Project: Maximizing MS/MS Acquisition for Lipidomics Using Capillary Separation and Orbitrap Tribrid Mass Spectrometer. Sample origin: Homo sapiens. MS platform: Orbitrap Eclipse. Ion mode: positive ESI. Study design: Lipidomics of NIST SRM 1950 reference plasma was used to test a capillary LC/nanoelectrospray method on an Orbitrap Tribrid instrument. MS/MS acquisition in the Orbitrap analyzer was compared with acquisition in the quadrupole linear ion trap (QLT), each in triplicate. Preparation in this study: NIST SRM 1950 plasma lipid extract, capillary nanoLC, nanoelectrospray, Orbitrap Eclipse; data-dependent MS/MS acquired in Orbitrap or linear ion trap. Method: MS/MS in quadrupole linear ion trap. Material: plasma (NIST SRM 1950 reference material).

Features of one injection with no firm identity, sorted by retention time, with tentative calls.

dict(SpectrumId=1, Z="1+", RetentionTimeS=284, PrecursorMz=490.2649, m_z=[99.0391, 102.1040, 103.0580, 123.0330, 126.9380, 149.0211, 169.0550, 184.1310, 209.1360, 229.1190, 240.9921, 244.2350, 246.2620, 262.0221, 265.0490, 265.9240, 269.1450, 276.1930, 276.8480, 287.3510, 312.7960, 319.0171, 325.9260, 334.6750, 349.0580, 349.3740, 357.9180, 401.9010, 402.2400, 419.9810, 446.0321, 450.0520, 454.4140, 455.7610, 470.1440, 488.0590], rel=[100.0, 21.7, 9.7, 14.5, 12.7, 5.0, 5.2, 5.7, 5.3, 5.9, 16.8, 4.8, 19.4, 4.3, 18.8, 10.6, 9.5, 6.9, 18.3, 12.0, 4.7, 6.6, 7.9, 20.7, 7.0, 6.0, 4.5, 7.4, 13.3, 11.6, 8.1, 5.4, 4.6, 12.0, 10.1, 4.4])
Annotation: Tentative composition C23H40NO10+. Much of the strong signal is not assigned to this ion.

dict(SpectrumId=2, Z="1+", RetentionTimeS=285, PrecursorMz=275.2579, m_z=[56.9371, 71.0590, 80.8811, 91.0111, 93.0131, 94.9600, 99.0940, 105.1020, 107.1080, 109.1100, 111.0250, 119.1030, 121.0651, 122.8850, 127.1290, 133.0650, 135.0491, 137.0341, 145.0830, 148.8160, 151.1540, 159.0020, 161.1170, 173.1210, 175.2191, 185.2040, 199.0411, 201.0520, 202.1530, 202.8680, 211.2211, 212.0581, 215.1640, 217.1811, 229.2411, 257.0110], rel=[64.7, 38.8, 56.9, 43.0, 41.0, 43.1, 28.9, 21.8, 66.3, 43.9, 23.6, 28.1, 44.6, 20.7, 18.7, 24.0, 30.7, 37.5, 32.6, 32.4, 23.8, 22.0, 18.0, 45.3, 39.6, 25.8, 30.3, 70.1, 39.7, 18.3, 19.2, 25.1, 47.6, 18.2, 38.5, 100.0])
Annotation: No confident formula. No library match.

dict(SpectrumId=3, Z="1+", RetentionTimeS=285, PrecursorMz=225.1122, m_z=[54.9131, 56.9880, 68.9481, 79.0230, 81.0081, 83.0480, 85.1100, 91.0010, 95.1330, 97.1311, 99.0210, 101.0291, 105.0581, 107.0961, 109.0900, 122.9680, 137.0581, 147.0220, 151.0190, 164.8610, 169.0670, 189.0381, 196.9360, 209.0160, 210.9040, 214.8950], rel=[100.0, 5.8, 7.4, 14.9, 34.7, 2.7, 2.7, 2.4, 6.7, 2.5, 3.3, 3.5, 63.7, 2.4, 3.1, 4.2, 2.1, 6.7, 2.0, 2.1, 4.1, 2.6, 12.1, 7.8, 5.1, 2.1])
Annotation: Ion formula C12H17O4+; adduct and structure open. A better scan would help confirm this.

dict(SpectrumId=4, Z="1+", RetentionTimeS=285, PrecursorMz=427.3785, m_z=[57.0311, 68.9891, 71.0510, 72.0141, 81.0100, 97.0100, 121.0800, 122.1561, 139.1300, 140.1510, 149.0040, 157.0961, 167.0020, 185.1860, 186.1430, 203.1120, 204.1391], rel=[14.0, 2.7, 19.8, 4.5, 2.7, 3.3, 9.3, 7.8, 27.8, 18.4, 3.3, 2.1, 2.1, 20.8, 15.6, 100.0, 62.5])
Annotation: Tentative composition C26H51O4+. A better scan would help confirm this. Much of the strong signal is not assigned to this ion.

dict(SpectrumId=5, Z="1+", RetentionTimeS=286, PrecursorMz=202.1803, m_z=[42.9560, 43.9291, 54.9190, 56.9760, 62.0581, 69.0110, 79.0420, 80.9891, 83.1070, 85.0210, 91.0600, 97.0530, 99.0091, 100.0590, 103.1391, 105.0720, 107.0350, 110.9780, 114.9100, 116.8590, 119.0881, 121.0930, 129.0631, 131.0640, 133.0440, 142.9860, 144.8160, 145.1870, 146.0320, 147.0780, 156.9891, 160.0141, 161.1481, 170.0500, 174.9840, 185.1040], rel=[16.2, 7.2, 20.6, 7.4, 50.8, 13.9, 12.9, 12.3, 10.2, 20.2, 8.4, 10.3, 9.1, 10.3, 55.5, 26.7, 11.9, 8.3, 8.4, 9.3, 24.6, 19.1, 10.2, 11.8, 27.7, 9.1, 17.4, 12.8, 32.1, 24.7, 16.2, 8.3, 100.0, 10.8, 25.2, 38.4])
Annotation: Tentative composition C11H24NO2+. Much of the strong signal is not assigned to this ion.

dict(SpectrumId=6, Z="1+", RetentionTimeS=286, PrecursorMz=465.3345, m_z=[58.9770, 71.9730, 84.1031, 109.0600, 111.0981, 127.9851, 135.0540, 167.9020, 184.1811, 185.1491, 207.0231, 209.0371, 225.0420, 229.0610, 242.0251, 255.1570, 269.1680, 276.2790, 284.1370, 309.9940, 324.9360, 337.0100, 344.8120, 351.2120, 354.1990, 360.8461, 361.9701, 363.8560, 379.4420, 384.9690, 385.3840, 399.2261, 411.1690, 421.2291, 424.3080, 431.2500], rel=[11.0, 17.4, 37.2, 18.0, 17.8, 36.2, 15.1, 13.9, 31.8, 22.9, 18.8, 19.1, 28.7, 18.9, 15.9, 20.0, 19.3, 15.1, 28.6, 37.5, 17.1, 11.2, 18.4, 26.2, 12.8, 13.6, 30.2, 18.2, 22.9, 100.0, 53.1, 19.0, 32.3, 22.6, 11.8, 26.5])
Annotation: Tentative composition C26H50KO4+. This ion alone may not settle the call. Much of the strong signal is not assigned to this ion.

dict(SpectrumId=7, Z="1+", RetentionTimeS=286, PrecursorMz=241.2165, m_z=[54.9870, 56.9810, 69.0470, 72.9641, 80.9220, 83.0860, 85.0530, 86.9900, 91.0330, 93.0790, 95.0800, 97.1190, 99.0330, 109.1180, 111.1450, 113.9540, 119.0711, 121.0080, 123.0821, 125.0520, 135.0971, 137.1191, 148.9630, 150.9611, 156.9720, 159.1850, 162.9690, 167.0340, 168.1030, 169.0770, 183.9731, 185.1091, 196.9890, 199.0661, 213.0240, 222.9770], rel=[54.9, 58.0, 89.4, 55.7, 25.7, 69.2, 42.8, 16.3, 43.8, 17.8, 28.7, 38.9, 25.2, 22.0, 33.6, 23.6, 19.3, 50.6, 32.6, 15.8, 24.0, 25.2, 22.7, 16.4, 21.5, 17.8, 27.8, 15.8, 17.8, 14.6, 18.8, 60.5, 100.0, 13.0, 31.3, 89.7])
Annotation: Tentative composition C15H29O2+. Much of the strong signal is not assigned to this ion.

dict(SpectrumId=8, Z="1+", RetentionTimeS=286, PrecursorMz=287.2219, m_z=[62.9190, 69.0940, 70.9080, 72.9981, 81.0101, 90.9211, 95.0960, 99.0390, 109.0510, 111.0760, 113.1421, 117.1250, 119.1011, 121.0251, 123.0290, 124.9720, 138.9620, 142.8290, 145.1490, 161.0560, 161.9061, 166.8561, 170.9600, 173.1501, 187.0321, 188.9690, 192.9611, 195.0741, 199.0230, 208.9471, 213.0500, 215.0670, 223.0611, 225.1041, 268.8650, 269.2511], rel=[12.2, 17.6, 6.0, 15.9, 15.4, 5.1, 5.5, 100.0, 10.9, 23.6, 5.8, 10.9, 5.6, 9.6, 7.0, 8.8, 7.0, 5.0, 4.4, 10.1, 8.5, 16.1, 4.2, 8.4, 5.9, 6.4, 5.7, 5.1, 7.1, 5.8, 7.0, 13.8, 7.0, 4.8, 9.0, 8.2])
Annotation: Tentative composition C16H31O4+. Much of the strong signal is not assigned to this ion.
